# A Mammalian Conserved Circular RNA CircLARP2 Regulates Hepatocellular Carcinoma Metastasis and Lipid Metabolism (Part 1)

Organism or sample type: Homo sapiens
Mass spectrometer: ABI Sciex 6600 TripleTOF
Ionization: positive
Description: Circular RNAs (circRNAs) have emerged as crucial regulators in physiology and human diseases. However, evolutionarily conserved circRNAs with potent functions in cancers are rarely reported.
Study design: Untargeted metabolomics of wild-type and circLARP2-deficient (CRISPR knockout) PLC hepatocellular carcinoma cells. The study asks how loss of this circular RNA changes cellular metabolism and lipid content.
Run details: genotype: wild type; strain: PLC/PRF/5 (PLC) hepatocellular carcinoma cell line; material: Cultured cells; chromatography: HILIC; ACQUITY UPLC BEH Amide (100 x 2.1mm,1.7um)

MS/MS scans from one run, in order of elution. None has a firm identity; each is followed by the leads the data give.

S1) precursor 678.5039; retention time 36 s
	<86.097, 3>
	<184.076, 100> C12H10NO+
	<340.343, 3>
	<340.361, 4>
	<358.364, 37> C22H48NO2+
	<468.320, 2>
	<661.453, 2>
	<676.390, 2>
Assignment: Likely the lipid PC 28:0 (C36H72NO8P, [M+H]+).

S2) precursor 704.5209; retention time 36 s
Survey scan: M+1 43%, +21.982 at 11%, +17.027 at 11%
	<184.076, 100> C12H10NO+
	<563.519, 1>
	<678.493, 2>
	<704.518, 54> C38H75NO8P+ precursor
Assignment: Likely formula C38H74NO8P ([M+H]+, ion C38H75NO8P+). Likely class: Glycerophospholipids.

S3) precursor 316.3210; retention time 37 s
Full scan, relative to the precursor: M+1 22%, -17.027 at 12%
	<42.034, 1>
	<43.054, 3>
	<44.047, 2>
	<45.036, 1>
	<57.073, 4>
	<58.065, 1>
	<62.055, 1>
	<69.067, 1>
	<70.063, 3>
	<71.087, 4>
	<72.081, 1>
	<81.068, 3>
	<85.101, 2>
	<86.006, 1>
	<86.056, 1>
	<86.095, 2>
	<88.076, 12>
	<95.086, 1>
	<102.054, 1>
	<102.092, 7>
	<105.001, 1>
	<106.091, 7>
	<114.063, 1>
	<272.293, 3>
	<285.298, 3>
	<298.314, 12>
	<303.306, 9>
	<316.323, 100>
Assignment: Tentative composition C19H42NO2+.

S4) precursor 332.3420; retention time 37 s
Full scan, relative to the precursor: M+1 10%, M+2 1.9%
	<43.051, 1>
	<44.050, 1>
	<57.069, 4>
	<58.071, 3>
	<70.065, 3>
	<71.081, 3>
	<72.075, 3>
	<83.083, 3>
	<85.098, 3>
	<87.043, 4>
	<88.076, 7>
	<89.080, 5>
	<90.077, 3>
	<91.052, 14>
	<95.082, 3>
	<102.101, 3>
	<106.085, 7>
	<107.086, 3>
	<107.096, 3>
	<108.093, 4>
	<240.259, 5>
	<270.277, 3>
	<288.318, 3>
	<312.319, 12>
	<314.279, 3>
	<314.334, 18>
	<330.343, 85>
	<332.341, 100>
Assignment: Tentative composition C20H44NO2+. The selected precursor is its M+2 isotope peak.

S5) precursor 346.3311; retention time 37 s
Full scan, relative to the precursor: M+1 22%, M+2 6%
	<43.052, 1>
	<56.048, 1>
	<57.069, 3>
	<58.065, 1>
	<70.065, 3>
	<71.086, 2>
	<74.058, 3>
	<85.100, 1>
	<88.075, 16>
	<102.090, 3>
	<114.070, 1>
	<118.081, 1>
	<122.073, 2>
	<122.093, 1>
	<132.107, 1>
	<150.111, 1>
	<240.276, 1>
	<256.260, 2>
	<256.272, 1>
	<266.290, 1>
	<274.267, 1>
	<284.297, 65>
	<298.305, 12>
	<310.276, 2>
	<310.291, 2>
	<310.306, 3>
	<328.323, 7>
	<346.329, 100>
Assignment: Ion formula C20H44NO3+; adduct and structure open. This scan alone may not settle the call.

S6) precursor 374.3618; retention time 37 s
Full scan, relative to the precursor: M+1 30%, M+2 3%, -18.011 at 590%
	<56.048, 1>
	<56.054, 1>
	<57.065, 2>
	<58.062, 1>
	<60.044, 1>
	<71.089, 2>
	<74.055, 1>
	<85.101, 1>
	<87.041, 1>
	<88.072, 4>
	<102.091, 5> C5H12NO+
	<102.100, 2>
	<114.076, 1>
	<118.076, 1>
	<122.081, 4> C4H12NO3+
	<150.109, 2>
	<217.066, 1>
	<228.231, 1>
	<271.239, 1>
	<284.292, 2> C18H38NO+ loss of C4H10O2
	<286.310, 1>
	<312.324, 43> C20H42NO+ loss of C2H6O2
	<326.340, 10> C21H44NO+ loss of CH4O2
	<326.366, 4>
	<338.318, 4>
	<338.336, 2>
	<356.361, 7>
	<374.361, 100> C22H48NO3+ precursor
Assignment: Tentative composition C22H48NO3+.

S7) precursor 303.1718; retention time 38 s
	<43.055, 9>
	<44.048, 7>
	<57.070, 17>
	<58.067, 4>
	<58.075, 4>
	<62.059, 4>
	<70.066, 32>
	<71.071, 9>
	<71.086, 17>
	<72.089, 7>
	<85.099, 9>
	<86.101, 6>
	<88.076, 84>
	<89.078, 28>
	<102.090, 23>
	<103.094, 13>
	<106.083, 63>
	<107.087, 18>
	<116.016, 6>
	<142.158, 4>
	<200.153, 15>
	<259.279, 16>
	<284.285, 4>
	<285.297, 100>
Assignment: Low-mass fragments fit 88.076 C4H10NO+, 71.086 C5H11+, 70.066 C4H8N+, 57.070 C4H9+, 44.048 C2H6N+, 43.055 C3H7+. No confident formula. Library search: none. The spectrum may be mixed.

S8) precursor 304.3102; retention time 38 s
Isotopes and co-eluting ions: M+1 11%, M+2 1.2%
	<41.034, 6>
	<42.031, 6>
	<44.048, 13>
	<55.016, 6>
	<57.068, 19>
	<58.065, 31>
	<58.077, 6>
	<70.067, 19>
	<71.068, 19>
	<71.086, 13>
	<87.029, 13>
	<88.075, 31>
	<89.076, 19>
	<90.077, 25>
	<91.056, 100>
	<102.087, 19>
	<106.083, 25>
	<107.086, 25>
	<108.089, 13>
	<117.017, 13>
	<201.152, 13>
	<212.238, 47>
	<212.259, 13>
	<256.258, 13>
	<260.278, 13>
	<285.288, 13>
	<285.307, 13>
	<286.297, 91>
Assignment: Low-mass fragments fit 88.075 C4H10NO+, 71.086 C5H11+, 58.065 C3H8N+, 57.068 C4H9+, 44.048 C2H6N+. No confident formula. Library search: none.

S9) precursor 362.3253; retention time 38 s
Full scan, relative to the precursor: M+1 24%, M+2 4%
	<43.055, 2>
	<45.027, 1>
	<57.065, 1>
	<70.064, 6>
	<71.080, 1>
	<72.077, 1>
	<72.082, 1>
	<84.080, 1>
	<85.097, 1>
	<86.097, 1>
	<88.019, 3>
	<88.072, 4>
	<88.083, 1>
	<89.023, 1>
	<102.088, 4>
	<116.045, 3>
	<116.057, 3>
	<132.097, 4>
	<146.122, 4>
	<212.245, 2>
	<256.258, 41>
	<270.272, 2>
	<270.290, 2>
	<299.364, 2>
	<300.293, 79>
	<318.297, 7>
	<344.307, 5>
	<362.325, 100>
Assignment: Ion formula C20H44NO4+; adduct and structure open. This scan alone may not settle the call. Some main peaks are unassigned, so the spectrum may be mixed.

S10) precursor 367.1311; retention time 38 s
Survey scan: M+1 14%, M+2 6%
	<59.050, 3>
	<70.063, 9>
	<87.027, 3>
	<90.051, 20>
	<91.054, 27> C7H7+
	<98.052, 3>
	<98.061, 9> C5H8NO+
	<114.033, 36>
	<115.025, 3>
	<116.073, 11>
	<116.081, 3>
	<160.042, 100> C6H10NO2S+
	<172.041, 8> C7H10NO2S+
	<176.077, 10>
	<185.067, 5>
	<189.068, 7>
	<200.036, 11>
	<202.032, 26> C11H8NOS+
	<203.082, 10> C11H11N2O2+
	<217.062, 78>
	<220.045, 19>
	<234.061, 7>
	<256.078, 5> C15H14NOS+
	<317.103, 5>
	<335.092, 5>
	<335.100, 5>
	<335.123, 7>
	<362.317, 5>
Assignment: Tentative composition C17H23N2O5S+.

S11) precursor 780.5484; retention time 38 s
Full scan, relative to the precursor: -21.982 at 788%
	<86.092, 3>
	<146.973, 3>
	<146.987, 2>
	<166.065, 2> C12H8N+
	<184.068, 23>
	<341.105, 2>
	<438.223, 2> C19H37NO8P+
	<481.271, 2> C26H42O6P+
	<537.317, 5>
	<537.343, 3>
	<537.353, 2> C27H54O8P+
	<550.314, 2>
	<575.500, 3> C37H67O4+
	<593.355, 2> C33H54O7P+
	<593.420, 2> C31H62O8P+
	<597.449, 3>
	<597.477, 7>
	<597.514, 2>
	<621.380, 2>
	<621.451, 3> C33H66O8P+
	<622.386, 2> C34H57NO7P+
	<638.411, 2> C35H61NO7P+
	<639.519, 2>
	<703.529, 3> C39H76O8P+ loss of C5H3N
	<703.566, 9>
	<703.589, 5>
	<721.503, 23>
	<780.547, 100> C44H79NO8P+ precursor
Assignment: Tentative composition C44H79NO8P+. This scan alone may not settle the call.

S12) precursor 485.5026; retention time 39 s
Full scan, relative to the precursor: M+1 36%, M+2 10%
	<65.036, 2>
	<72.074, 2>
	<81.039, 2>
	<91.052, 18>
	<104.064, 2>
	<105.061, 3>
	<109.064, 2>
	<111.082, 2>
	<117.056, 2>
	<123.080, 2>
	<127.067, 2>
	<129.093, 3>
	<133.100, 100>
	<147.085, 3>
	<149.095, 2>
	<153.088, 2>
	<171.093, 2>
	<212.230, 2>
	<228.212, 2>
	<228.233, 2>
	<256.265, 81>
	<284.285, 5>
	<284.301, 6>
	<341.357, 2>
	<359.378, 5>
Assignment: Ranked ion formulas (unconfirmed): C30H65N2O2+ 0.49. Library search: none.

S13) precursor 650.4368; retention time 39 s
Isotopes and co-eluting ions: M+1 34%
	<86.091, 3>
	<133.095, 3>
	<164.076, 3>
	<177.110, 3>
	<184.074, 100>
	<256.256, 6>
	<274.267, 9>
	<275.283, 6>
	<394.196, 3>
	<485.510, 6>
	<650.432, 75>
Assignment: Likely the lipid PC 25:1;O (C33H64NO9P, [M+H]+).

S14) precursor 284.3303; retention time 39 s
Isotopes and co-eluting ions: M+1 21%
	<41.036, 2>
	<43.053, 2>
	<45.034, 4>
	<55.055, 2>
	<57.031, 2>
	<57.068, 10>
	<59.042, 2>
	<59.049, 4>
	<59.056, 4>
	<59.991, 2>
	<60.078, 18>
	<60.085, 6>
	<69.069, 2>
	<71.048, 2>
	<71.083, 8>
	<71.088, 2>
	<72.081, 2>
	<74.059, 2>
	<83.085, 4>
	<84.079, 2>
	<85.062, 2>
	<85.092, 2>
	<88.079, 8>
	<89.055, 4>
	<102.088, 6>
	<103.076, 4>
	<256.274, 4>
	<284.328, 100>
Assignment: Low-mass fragments fit 83.085 C6H11+, 74.059 C3H8NO+, 72.081 C4H10N+, 69.069 C5H9+, 59.049 C3H7O+, 57.068 C4H9+, 55.055 C4H7+, 45.034 C2H5O+, 43.053 C3H7+. No confident formula. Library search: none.

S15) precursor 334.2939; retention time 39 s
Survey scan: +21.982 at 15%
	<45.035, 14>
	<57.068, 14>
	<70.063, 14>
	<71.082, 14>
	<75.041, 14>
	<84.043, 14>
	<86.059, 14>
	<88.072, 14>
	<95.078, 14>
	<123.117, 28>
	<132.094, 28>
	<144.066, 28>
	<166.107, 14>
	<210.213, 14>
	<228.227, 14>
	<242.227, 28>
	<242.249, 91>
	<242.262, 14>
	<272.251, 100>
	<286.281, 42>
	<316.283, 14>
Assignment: Neutral losses: H2O to 316.283. Low-mass fragments fit 123.117 C9H15+, 86.059 C4H8NO+, 57.068 C4H9+. No confident formula. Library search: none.
